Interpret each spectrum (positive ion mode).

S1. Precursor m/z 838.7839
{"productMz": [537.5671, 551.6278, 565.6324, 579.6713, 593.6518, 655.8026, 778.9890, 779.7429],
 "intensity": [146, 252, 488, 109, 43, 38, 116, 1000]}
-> Best ion formula, uncertain: C52H104NO6+. Retention 71.9 min.

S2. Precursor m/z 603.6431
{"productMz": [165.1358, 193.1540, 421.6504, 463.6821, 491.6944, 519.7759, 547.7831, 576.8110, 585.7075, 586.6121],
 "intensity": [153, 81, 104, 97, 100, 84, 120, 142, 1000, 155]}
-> Best ion formula, uncertain: C42H83O+. This scan alone may not settle the call. Some main peaks are unassigned, so the spectrum may be mixed. Retention 70.1 min.

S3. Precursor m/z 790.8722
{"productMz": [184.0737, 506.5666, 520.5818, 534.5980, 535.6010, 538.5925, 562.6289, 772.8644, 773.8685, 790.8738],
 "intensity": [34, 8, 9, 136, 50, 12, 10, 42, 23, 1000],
 "assignment": ["", "C35H72N+", "C36H74N+", "C37H76N+", "", "C36H76NO+", "C39H80N+", "C54H110N+ loss of H2O", "", "C54H112NO+ (precursor)"]}
-> Tentatively N,N-dioctadecyloctadecan-1-amine oxide, CCCCCCCCCCCCCCCCCC[N+]([O-])(CCCCCCCCCCCCCCCCCC)CCCCCCCCCCCCCCCCCC or a related isomer (C54H111NO, [M+H]+). Retention 73.0 min.
Ranked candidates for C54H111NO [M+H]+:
  N,N-dioctadecyloctadecan-1-amine oxide, CCCCCCCCCCCCCCCCCC[N+]([O-])(CCCCCCCCCCCCCCCCCC)CCCCCCCCCCCCCCCCCC, p=0.60
  none of these, p=0.40

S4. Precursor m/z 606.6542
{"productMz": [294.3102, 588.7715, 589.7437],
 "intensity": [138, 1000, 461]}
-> Reads as inorganic or metal-containing ion. This scan alone may not settle the call. Retention 72.3 min.

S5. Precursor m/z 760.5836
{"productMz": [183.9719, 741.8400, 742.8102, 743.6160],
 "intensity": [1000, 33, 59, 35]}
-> The ion is C42H83NO8P+. This scan alone may not settle the call. Some main peaks are unassigned, so the spectrum may be mixed. Retention 71.3 min.

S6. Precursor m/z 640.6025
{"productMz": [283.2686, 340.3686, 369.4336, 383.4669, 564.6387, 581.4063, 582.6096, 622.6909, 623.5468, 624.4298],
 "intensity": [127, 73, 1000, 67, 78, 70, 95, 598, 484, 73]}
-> Best ion formula, uncertain: C43H78NO2+. This scan alone may not settle the call. Retention 72.7 min.

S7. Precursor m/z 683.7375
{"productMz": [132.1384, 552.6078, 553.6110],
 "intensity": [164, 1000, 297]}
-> Reads as inorganic or metal-containing ion. Retention 69.8 min.

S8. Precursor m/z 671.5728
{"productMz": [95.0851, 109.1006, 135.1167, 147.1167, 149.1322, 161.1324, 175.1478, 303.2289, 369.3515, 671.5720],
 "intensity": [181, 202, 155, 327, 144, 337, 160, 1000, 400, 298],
 "assignment": ["C7H11+", "C8H13+", "C10H15+", "C11H15+", "C11H17+", "C12H17+", "C13H19+", "C18H32NaO2+", "C27H45+", "C45H76NaO2+ (precursor)"]}
-> Tentatively the lipid CE 18:2 (C45H76O2, [M+Na]+). Retention 72.9 min.

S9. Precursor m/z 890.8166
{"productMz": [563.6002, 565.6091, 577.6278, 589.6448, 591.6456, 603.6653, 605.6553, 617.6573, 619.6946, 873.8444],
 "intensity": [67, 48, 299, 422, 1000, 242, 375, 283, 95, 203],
 "assignment": ["", "", "C40H81O+", "", "C41H83O+", "", "", "C43H85O+", "", ""]}
-> The ion is C56H108NO6+. Likely class: Glycerolipids. This scan alone may not settle the call. Retention 71.9 min.

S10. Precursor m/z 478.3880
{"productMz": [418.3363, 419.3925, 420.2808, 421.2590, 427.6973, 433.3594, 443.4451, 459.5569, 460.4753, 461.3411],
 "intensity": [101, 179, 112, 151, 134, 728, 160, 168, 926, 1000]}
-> Best ion formula, uncertain: C29H52NO4+. This scan alone may not settle the call. Retention 69.6 min.

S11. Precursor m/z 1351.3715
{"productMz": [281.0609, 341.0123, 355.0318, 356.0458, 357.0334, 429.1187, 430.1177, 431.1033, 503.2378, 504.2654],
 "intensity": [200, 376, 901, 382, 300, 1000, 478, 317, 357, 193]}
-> Reads as siloxane background ion. This scan alone may not settle the call. Retention 70.6 min.

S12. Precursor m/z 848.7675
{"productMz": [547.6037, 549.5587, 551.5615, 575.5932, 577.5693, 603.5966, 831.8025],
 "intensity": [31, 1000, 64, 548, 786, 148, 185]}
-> The ion is C53H102NO6+. This scan alone may not settle the call. Retention 70.8 min.

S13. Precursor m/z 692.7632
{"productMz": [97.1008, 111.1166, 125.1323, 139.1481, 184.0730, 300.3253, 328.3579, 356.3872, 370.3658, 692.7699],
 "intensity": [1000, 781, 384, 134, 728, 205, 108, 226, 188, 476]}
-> Low-mass fragments fit 139.1481 C10H19+, 125.1323 C9H17+, 111.1166 C8H15+, 97.1008 C7H13+. Retention 71.3 min.

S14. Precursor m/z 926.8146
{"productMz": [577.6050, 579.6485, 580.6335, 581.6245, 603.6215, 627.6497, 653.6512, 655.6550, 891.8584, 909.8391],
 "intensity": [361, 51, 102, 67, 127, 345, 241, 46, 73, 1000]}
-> Best ion formula, uncertain: C59H108NO6+. Retention 71.2 min.

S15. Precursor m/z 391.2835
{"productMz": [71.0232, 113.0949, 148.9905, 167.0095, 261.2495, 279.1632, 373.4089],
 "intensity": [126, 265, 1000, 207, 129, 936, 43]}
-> Best ion formula, uncertain: C24H39O4+. This scan alone may not settle the call. Some main peaks are unassigned, so the spectrum may be mixed. Retention 73.0 min.

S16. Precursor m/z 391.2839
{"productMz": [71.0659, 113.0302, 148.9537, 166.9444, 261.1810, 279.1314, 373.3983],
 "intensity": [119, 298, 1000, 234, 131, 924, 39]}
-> Best ion formula, uncertain: C24H39O4+. This scan alone may not settle the call. Some main peaks are unassigned, so the spectrum may be mixed. Retention 70.9 min.

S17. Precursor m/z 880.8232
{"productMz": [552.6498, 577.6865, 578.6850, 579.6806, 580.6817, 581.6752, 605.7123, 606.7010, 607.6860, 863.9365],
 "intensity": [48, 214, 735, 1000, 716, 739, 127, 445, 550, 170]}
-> Best ion formula, uncertain: C55H108NO6+. The selected precursor is its M+2 isotope peak. Retention 72.2 min.

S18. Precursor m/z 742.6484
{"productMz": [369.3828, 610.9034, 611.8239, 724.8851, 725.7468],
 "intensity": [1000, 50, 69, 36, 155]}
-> Best ion formula, uncertain: C51H84NO2+. This scan alone may not settle the call. Some main peaks are unassigned, so the spectrum may be mixed. Retention 72.6 min.

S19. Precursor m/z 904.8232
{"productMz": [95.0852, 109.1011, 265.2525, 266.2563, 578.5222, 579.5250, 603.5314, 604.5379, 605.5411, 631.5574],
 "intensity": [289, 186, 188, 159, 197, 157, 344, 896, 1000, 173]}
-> The ion is C57H108NO6+. The selected precursor is its M+2 isotope peak. Retention 71.7 min.

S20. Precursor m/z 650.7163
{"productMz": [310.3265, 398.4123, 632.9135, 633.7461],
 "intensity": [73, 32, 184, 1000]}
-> Reads as inorganic or metal-containing ion. This scan alone may not settle the call. Retention 70.4 min.

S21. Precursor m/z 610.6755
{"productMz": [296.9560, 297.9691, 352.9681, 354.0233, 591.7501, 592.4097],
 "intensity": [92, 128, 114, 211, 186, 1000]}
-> Reads as inorganic or metal-containing ion. This scan alone may not settle the call. Retention 72.8 min.

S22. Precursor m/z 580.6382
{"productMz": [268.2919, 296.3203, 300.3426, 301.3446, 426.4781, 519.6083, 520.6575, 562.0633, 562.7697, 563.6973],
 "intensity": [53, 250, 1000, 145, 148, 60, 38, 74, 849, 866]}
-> The ion is C39H82NO+. This scan alone may not settle the call. Retention 69.4 min.

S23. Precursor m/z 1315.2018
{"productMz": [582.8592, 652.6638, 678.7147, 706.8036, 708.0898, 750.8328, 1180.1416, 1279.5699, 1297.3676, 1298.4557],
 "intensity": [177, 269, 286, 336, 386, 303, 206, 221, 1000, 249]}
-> The ion is C90H156NO4+. This ion alone may not settle the call. Retention 73.0 min.

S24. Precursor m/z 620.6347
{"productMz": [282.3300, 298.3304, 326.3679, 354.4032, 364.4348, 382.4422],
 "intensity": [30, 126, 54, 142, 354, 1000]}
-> The ion is C41H82NO2+. This scan alone may not settle the call. Retention 71.1 min.

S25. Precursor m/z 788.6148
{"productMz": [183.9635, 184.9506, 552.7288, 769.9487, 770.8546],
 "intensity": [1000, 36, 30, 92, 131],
 "assignment": ["C2H3NO7P+", "", "", "", ""]}
-> Ion C44H87NO8P+, likely [M+H]+ of C44H86NO8P; structure open. Retention 72.1 min.

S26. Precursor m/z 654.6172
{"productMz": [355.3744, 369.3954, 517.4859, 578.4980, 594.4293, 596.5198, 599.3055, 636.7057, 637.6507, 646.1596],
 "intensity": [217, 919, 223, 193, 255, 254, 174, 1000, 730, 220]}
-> Best ion formula, uncertain: C44H80NO2+. This scan alone may not settle the call. Retention 73.2 min.

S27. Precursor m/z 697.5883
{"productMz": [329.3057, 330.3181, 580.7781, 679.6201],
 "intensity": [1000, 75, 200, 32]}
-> The ion is C47H78NaO2+. This scan alone may not settle the call. Some main peaks are unassigned, so the spectrum may be mixed. Retention 73.1 min.

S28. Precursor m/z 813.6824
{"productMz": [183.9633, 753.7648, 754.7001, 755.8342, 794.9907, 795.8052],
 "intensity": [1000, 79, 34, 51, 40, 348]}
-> Best ion formula, uncertain: C47H94N2O6P+. This scan alone may not settle the call. Some main peaks are unassigned, so the spectrum may be mixed. Retention 71.4 min.

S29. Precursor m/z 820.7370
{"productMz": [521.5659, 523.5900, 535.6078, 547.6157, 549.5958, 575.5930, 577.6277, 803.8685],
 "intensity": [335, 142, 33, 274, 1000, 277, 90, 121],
 "assignment": ["C36H73O+", "", "", "C39H79+", "C38H77O+", "", "C40H81O+", ""]}
-> Best ion formula, uncertain: C51H98NO6+. Retention 70.0 min.

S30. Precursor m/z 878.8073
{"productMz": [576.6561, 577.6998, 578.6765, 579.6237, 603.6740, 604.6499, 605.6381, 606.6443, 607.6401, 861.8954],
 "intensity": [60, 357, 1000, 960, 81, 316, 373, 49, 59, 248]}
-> Best ion formula, uncertain: C55H106NO6+. The selected precursor is its M+2 isotope peak. Retention 71.5 min.

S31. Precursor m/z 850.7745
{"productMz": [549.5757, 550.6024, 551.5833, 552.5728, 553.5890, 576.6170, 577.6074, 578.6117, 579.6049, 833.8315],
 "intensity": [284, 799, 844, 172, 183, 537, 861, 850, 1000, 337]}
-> Best ion formula, uncertain: C53H102NO6+. The selected precursor is its M+2 isotope peak. Retention 70.8 min.

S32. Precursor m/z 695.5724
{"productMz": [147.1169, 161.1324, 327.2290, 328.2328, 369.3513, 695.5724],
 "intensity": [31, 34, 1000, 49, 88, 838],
 "assignment": ["", "", "C20H32NaO2+", "", "C27H45+", "C47H76NaO2+ (precursor)"]}
-> Likely the lipid CE 20:4 (C47H76O2, [M+Na]+). Retention 72.4 min.

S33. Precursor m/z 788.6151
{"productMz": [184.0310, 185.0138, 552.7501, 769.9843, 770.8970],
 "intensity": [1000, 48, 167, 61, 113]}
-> Likely the lipid PC 36:1 (C44H86NO8P, [M+H]+). Retention 70.5 min.

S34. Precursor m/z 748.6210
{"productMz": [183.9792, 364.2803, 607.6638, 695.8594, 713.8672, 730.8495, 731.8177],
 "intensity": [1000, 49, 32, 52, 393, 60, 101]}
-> Best ion formula, uncertain: C42H87NO7P+. Retention 71.0 min.

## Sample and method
Sample origin: Homo sapiens
Mass spectrometer: LTQ Orbitrap Velos
Treatment: icMERS-CoV infection
Method: lipidomics LC-MS/MS, positive mode, HSS T3, LTQ Orbitrap Velos
Time: 24 h
Material: primary lung fibroblasts
Study: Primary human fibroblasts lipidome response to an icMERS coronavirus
